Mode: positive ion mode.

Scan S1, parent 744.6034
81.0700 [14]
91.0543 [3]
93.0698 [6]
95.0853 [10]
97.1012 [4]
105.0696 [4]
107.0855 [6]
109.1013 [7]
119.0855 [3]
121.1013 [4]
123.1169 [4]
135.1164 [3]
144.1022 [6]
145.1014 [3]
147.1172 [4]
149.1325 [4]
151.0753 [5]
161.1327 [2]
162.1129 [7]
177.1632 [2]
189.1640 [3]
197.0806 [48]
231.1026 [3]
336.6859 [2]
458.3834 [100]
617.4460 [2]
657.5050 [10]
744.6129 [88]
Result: Fragments with one fitting formula: 162.1129 C7H16NO3+, 144.1022 C7H14NO2+, 109.1013 C8H13+, 107.0855 C8H11+, 95.0853 C7H11+, 93.0698 C7H9+, 81.0700 C6H9+. Formula: undetermined. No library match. Retention 12.1 min.

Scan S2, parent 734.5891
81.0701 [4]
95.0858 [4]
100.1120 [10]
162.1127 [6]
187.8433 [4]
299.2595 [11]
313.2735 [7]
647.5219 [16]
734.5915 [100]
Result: Ion formula probably C42H81NNaO7+. Retention 11.3 min.
Peak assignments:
m/z 81.0701 C6H9+
m/z 95.0858 C7H11+
m/z 100.1120 C6H14N+
m/z 162.1127 C7H16NO3+
m/z 299.2595 C21H33N+•
m/z 313.2735 C19H37O3+
m/z 734.5915 C42H81NNaO7+ precursor

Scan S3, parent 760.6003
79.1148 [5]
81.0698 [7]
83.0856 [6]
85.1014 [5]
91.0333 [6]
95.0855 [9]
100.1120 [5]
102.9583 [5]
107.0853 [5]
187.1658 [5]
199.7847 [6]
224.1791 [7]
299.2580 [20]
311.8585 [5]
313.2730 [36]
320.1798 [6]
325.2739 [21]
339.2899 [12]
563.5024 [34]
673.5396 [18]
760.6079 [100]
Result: Fragments with one fitting formula: 107.0853 C8H11+, 100.1120 C6H14N+, 95.0855 C7H11+, 85.1014 C6H13+, 83.0856 C6H11+, 81.0698 C6H9+. Formula: undetermined. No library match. Retention 11.5 min.

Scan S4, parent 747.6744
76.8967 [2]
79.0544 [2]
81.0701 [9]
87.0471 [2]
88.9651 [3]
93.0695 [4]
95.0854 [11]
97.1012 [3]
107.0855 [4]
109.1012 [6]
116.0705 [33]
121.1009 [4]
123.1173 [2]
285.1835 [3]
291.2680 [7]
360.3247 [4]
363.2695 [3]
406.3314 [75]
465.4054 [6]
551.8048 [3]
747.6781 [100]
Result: Fragments with one fitting formula: 121.1009 C9H13+, 116.0705 C5H10NO2+, 109.1012 C8H13+, 107.0855 C8H11+, 95.0854 C7H11+, 93.0695 C7H9+, 81.0701 C6H9+. Formula: undetermined. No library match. Retention 12.6 min.

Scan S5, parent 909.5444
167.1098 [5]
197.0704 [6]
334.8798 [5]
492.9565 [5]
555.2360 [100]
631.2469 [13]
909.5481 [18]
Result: A weak lead: PI 38:4, C47H83O13P, [M+Na]+. Estimated probability 0.51. Retention 13.6 min.
Peak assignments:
m/z 555.2360 C27H40O10P+
m/z 631.2469 C27H45NaO13P+
m/z 909.5481 C47H83NaO13P+ precursor

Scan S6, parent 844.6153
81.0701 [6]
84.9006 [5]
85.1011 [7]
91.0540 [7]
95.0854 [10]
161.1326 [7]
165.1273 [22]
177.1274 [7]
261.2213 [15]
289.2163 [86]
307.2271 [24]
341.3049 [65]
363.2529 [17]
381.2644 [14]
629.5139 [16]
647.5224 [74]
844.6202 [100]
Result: Fragments with one fitting formula: 165.1273 C11H17O+, 161.1326 C12H17+, 95.0854 C7H11+, 91.0540 C7H7+, 85.1011 C6H13+, 81.0701 C6H9+. Formula: undetermined. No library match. Retention 9.9 min.

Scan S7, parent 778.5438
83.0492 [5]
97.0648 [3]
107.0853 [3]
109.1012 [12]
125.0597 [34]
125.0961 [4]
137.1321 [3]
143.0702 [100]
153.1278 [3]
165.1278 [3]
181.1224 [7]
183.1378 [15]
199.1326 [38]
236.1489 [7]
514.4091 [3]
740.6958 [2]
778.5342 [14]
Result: Ion formula probably C44H76NO10+. Estimated probability 0.51. Retention 11.4 min.
Peak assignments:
m/z 83.0492 C5H7O+
m/z 109.1012 C8H13+
m/z 125.0597 C7H9O2+
m/z 143.0702 C7H11O3+
m/z 181.1224 C11H17O2+
m/z 183.1378 C11H19O2+
m/z 199.1326 C11H19O3+
m/z 236.1489 C10H22NO5+

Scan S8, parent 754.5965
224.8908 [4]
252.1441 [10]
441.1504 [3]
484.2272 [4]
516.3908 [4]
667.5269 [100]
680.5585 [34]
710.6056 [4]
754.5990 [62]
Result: Candidate ion formulas, none certain: C47H80NO6+ 0.53. If C47H80NO6+: fragments: 680.5585 C44H74NO4+, 667.5269 C43H71O5+, 252.1441 C10H22NO6+. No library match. Retention 13.0 min.

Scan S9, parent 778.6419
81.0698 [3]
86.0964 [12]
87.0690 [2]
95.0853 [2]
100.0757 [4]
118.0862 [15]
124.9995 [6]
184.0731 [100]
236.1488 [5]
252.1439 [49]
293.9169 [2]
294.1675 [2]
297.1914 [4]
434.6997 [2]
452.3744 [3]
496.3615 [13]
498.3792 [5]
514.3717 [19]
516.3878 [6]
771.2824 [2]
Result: Fragments with one fitting formula: 118.0862 C5H12NO2+, 86.0964 C5H12N+. Formula: undetermined. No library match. Retention 9.8 min.

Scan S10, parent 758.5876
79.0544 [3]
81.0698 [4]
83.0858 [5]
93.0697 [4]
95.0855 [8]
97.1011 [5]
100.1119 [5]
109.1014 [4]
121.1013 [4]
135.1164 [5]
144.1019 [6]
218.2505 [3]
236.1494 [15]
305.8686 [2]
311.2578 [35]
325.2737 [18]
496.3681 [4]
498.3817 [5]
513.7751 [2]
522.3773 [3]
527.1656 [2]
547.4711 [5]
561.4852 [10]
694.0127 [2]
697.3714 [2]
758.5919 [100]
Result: Fragments with one fitting formula: 144.1019 C7H14NO2+, 135.1164 C10H15+, 121.1013 C9H13+, 109.1014 C8H13+, 100.1119 C6H14N+, 97.1011 C7H13+, 95.0855 C7H11+, 93.0697 C7H9+, 83.0858 C6H11+, 81.0698 C6H9+, 79.0544 C6H7+. Formula: undetermined. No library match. Retention 10.8 min.

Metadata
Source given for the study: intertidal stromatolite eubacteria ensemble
Mass spectrometer: Q Exactive
Preparation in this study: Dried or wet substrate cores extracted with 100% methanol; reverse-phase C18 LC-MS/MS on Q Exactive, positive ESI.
Sample metadata: extract: methanol (100%); material: stromatolite substrate core; core depth: middle; method: C18 reverse phase, positive ESI, Q Exactive; setting: Middle of pool; time: day 1
Study: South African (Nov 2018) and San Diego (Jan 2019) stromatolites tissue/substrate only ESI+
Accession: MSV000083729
